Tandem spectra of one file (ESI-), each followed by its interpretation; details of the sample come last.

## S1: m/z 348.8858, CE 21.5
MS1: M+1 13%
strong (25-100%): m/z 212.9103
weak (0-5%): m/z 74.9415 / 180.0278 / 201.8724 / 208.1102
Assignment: Likely inorganic or metal-containing ion. Eluted at 27.7 min.

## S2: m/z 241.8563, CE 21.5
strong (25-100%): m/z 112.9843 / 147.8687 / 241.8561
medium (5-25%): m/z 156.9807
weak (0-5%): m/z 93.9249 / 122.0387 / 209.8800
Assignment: Likely inorganic or metal-containing ion. Eluted at 27.7 min.

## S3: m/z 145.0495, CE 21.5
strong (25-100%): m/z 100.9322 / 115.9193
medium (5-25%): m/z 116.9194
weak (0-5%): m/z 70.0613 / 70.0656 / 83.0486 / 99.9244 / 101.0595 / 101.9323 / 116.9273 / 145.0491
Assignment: Likely inorganic or metal-containing ion. The spectrum may be mixed. Eluted at 27.7 min.

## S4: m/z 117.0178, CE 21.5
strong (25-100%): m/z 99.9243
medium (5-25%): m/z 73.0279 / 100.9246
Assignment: Likely inorganic or metal-containing ion. This scan alone may not settle the call. The spectrum may be mixed. Eluted at 27.7 min.

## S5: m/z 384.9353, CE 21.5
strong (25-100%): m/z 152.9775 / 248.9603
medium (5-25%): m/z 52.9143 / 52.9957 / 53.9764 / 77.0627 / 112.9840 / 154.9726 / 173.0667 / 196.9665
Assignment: Likely inorganic or metal-containing ion. Eluted at 27.6 min.

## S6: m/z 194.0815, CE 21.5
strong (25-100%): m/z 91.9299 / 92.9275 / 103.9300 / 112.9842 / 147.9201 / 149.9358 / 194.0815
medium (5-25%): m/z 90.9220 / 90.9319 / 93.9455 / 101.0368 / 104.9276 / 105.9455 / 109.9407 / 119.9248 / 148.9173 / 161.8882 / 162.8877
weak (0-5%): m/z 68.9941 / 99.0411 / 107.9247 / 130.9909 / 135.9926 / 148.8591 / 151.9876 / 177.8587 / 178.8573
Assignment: Likely inorganic or metal-containing ion. The spectrum may be mixed. Eluted at 27.7 min.

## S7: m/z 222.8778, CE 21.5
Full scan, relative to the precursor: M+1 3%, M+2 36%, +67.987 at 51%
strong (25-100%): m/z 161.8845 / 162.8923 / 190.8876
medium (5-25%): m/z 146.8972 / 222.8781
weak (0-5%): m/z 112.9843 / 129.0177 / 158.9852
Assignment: Likely inorganic or metal-containing ion. Eluted at 27.7 min.

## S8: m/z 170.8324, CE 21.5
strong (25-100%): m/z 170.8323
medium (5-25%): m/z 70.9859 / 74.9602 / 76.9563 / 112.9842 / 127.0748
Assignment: Likely inorganic or metal-containing ion. The spectrum may be mixed. Eluted at 27.7 min.

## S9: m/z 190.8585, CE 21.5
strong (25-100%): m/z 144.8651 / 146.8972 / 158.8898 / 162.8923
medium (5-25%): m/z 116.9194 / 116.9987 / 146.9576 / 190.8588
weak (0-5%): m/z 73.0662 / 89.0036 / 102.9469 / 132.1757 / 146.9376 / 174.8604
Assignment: Likely inorganic or metal-containing ion. The spectrum may be mixed. Eluted at 27.7 min.

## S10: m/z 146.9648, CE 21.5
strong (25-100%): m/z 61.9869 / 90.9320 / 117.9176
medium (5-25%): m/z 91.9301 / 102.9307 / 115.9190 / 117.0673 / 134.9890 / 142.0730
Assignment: Likely inorganic or metal-containing ion. The spectrum may be mixed. Eluted at 27.7 min.

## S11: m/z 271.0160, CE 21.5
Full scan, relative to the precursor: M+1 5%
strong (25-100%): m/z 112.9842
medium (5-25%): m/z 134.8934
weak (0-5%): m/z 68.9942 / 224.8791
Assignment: Likely inorganic or metal-containing ion. Eluted at 27.7 min.

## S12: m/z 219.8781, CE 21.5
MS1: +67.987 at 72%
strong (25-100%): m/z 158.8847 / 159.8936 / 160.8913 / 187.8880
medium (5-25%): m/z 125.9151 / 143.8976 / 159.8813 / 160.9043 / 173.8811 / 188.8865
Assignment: Likely inorganic or metal-containing ion. Eluted at 27.6 min.

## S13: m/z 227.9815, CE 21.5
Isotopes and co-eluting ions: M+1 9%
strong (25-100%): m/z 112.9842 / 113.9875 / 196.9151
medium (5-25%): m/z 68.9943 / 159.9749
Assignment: Likely inorganic or metal-containing ion. Eluted at 27.7 min.

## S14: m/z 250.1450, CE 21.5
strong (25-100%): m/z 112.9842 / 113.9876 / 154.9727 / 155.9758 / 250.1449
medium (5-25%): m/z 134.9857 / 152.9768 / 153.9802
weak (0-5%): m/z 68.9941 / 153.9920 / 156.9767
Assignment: Likely inorganic or metal-containing ion. The spectrum may be mixed. Eluted at 27.7 min.

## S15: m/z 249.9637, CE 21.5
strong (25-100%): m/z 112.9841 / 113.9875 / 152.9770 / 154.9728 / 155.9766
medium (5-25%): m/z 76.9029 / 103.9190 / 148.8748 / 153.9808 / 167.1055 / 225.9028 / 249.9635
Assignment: Likely inorganic or metal-containing ion. The spectrum may be mixed. Eluted at 27.7 min.

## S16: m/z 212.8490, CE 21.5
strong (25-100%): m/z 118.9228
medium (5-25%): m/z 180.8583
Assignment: Likely inorganic or metal-containing ion. The spectrum may be mixed. Eluted at 27.7 min.

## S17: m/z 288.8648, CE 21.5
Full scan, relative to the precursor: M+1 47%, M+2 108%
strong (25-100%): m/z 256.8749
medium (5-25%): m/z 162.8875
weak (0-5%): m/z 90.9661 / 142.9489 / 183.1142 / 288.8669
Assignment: Likely inorganic or metal-containing ion. Eluted at 27.6 min.

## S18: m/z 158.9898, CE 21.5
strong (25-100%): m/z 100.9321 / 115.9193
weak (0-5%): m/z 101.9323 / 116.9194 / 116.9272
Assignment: Likely inorganic or metal-containing ion. The spectrum may be mixed. Eluted at 27.7 min.

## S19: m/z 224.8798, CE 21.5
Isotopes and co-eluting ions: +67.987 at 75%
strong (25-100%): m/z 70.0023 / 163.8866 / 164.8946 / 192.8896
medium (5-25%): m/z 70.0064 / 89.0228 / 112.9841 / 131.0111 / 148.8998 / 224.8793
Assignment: Likely inorganic or metal-containing ion. Eluted at 27.7 min.

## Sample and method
Source: Solanum lycopersicum
Mass spectrometer: Thermo Q Exactive Plus Orbitrap
Extract: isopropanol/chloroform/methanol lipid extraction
Treatment: control (no waterlogging)
Method: C30 reversed phase, negative mode
Material: roots
Strain: Moneymaker
Data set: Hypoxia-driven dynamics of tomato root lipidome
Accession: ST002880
